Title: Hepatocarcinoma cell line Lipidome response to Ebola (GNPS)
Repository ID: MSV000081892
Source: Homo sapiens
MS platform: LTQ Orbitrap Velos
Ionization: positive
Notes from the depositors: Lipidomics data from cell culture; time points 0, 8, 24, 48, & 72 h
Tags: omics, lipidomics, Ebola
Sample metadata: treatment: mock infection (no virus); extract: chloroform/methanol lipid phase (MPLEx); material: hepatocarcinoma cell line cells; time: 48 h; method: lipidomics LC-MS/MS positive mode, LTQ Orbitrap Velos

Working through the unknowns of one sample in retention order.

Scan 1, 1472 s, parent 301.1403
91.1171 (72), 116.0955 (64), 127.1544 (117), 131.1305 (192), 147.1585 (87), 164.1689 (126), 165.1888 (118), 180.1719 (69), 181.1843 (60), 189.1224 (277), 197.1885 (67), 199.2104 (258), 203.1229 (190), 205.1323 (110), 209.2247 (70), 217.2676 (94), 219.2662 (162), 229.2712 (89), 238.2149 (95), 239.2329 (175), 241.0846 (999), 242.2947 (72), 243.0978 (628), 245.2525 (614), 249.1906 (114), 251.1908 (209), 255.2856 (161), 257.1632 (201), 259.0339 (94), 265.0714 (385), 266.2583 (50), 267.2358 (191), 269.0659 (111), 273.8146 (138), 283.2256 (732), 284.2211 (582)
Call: Best ion formula, uncertain: C16H22NaO4+. Another ion of the same compound would help confirm this. Some main peaks are unassigned, so the spectrum may be mixed.

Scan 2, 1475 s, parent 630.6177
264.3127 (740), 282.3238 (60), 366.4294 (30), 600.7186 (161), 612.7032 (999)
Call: Composition C42H80NO2+; not identified further. This scan alone may not settle the call. Some main peaks are unassigned, so the spectrum may be mixed.

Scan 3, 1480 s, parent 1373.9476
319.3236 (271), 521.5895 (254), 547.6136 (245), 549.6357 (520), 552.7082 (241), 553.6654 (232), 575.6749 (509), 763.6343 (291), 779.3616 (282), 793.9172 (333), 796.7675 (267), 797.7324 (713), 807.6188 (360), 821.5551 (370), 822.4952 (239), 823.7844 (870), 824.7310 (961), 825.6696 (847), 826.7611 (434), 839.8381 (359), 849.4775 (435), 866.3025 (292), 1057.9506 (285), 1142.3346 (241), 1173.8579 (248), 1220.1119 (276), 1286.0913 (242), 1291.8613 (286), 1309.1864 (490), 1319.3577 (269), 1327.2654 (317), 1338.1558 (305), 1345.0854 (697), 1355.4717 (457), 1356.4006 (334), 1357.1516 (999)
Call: Best ion formula, uncertain: C75H139O17P2+. Another ion of the same compound would help confirm this. Some main peaks are unassigned, so the spectrum may be mixed.

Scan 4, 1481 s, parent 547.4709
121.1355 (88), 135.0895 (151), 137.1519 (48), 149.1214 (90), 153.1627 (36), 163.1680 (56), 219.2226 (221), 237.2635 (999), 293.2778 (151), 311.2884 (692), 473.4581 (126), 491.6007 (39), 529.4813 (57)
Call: Best ion formula, uncertain: C35H63O4+. This scan alone may not settle the call. Some main peaks are unassigned, so the spectrum may be mixed.

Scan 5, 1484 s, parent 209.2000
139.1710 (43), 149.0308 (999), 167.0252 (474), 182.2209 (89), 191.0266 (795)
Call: Best ion formula, uncertain: C13H25N2+. This scan alone may not settle the call. Some main peaks are unassigned, so the spectrum may be mixed.

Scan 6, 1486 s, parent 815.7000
184.0997 (999, C12H12N2+•), 630.6404 (34), 653.7985 (50), 797.8392 (251)
Call: Likely formula C47H95N2O6P ([M+H]+, ion C47H96N2O6P+). This scan alone may not settle the call.

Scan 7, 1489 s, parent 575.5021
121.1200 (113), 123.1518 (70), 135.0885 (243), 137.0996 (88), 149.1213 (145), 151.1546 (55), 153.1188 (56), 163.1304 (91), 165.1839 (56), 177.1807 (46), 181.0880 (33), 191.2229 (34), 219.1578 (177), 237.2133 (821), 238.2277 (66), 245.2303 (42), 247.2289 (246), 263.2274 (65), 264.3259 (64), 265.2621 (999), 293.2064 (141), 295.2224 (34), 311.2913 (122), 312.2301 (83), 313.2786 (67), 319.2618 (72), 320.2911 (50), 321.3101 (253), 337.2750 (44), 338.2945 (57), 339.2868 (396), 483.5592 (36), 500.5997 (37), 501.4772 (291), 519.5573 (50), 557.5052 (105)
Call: Best ion formula, uncertain: C37H67O4+. This scan alone may not settle the call. Some main peaks are unassigned, so the spectrum may be mixed.

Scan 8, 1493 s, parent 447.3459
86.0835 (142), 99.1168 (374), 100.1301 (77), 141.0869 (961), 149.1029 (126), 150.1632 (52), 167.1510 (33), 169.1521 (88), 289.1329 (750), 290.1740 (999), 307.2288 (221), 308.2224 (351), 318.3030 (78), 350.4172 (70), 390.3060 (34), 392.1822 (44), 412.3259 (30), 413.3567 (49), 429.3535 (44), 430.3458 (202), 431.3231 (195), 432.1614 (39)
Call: Best ion formula, uncertain: C28H47O4+. Some main peaks are unassigned, so the spectrum may be mixed.

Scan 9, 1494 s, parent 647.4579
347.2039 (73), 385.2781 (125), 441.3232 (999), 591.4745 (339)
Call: Best ion formula, uncertain: C42H64O3P+. This scan alone may not settle the call.

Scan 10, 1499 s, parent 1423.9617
95.0854 (44, C7H11+), 121.1012 (35), 135.1170 (40), 176.9926 (47, C3H7NaO5P+), 195.0029 (34), 237.2217 (54, C16H29O+), 256.9590 (114, C3H8NaO8P2+), 265.2528 (53, C18H33O+), 274.9696 (999, C3H10NaO9P2+), 547.4725 (72), 575.5038 (700), 576.5072 (169), 603.5350 (66), 849.4656 (44)
Call: A weak lead: CL 68:4, C77H142O17P2, [M+Na]+.

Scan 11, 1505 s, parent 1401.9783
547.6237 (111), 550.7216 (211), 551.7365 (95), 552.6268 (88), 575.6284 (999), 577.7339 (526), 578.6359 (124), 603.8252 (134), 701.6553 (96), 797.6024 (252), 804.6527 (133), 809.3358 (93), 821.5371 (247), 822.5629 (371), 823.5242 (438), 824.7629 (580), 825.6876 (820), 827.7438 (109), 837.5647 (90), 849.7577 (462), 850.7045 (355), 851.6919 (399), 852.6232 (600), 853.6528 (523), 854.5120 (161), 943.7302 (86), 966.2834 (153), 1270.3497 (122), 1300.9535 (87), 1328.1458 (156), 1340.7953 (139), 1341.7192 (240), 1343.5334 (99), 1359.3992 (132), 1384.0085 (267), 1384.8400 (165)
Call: Best ion formula, uncertain: C77H143O17P2+. Another ion of the same compound would help confirm this. Some main peaks are unassigned, so the spectrum may be mixed.

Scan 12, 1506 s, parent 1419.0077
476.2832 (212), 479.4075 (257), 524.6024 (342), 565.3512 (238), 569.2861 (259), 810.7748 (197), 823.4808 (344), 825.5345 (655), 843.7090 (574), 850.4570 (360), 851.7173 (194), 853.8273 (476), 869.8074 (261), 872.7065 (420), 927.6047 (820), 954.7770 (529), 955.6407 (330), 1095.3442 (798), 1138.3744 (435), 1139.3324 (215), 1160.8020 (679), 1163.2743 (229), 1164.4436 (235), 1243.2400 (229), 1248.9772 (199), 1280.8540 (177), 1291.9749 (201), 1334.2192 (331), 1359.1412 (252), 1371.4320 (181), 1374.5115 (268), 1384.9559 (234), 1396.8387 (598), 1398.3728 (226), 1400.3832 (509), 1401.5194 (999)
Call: Best ion formula, uncertain: C77H146NO17P2+. Another ion of the same compound would help confirm this.

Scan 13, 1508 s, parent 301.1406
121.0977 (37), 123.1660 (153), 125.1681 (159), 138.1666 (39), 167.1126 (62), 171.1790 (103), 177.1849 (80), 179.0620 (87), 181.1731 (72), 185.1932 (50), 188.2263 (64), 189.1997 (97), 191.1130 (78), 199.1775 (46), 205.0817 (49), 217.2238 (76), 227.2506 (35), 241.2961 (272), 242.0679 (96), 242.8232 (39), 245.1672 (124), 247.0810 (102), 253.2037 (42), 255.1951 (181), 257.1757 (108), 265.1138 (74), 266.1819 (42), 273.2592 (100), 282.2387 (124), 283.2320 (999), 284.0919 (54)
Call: Best ion formula, uncertain: C16H22NaO4+. This scan alone may not settle the call. Some main peaks are unassigned, so the spectrum may be mixed.

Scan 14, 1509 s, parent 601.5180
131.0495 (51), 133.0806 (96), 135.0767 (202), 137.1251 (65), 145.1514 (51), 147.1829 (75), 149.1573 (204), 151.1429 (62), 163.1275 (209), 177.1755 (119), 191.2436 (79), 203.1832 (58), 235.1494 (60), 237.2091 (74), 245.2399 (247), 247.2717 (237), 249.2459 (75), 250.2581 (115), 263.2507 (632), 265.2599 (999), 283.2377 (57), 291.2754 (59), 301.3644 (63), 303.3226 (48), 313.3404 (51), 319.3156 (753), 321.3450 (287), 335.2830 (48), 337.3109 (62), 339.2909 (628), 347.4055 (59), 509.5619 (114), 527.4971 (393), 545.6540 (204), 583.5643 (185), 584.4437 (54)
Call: Best ion formula, uncertain: C39H69O4+. Some main peaks are unassigned, so the spectrum may be mixed.

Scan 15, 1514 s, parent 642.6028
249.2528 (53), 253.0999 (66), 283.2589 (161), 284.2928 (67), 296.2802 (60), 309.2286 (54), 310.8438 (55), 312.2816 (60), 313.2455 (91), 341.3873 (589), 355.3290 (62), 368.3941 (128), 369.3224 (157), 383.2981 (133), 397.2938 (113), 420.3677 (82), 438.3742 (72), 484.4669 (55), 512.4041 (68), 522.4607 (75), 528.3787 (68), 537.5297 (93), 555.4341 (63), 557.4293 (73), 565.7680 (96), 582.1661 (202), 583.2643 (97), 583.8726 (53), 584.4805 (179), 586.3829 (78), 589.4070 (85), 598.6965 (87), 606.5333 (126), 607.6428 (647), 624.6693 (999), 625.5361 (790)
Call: Best ion formula, uncertain: C39H80NO5+.

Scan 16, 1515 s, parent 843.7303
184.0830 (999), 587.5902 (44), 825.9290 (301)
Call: Best ion formula, uncertain: C49H100N2O6P+. This scan alone may not settle the call.
